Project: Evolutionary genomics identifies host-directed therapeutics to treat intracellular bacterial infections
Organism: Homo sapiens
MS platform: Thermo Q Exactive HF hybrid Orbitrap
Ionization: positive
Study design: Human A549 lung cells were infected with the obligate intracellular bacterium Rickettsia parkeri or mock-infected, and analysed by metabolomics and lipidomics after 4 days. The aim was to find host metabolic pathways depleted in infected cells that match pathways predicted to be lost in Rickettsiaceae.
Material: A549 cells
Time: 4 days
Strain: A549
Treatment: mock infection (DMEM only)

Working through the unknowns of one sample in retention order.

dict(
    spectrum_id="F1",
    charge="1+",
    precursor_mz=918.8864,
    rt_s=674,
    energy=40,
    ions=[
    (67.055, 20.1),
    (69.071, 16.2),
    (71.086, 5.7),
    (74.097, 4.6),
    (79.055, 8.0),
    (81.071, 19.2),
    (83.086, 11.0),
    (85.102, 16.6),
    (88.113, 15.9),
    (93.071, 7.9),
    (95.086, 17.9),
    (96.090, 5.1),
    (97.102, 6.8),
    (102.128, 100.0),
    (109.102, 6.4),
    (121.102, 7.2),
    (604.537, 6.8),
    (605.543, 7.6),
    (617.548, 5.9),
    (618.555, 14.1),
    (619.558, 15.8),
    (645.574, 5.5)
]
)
Best ion formula, uncertain: C59H116NO5+. This spectrum alone may not be enough to confirm it. The spectrum may be mixed.
Peak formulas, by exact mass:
  m/z 619.558 C39H73NO4+•
  m/z 121.102 C9H13+
  m/z 109.102 C8H13+
  m/z 97.102 C7H13+
  m/z 95.086 C7H11+
  m/z 93.071 C7H9+
  m/z 85.102 C6H13+
  m/z 83.086 C6H11+
  m/z 81.071 C6H9+
  m/z 79.055 C6H7+
  m/z 71.086 C5H11+
  m/z 69.071 C5H9+
  m/z 67.055 C5H7+

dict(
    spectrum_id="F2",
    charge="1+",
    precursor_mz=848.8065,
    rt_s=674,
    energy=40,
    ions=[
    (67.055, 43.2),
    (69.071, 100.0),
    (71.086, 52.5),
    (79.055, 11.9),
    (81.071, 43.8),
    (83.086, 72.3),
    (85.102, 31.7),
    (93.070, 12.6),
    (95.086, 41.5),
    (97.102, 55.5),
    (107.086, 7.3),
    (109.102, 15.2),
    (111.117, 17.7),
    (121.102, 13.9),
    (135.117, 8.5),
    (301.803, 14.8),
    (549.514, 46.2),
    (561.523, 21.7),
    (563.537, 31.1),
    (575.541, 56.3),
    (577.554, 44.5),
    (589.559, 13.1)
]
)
Best ion formula, uncertain: C54H106NO5+.
Peak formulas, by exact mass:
  m/z 589.559 C39H73O3+
  m/z 135.117 C10H15+
  m/z 121.102 C9H13+
  m/z 111.117 C8H15+
  m/z 109.102 C8H13+
  m/z 107.086 C8H11+
  m/z 97.102 C7H13+
  m/z 95.086 C7H11+
  m/z 93.070 C7H9+
  m/z 85.102 C6H13+
  m/z 83.086 C6H11+
  m/z 81.071 C6H9+
  m/z 79.055 C6H7+
  m/z 71.086 C5H11+
  m/z 69.071 C5H9+
  m/z 67.055 C5H7+

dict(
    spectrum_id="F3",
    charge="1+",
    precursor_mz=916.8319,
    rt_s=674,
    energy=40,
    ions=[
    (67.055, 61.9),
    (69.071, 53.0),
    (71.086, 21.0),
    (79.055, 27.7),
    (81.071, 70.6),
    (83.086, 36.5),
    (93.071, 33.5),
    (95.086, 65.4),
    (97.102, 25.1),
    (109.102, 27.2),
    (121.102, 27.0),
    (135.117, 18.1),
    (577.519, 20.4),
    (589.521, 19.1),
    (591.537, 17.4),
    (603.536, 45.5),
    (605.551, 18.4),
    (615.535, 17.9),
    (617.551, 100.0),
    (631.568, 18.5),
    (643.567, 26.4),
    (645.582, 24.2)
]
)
The ion is C58H110NO6+. Class: Glycerolipids.
Peak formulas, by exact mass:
  m/z 631.568 C41H75O4+
  m/z 591.537 C38H71O4+
  m/z 589.521 C38H69O4+
  m/z 135.117 C10H15+
  m/z 121.102 C9H13+
  m/z 109.102 C8H13+
  m/z 97.102 C7H13+
  m/z 95.086 C7H11+
  m/z 93.071 C7H9+
  m/z 83.086 C6H11+
  m/z 81.071 C6H9+
  m/z 79.055 C6H7+
  m/z 71.086 C5H11+
  m/z 69.071 C5H9+
  m/z 67.055 C5H7+
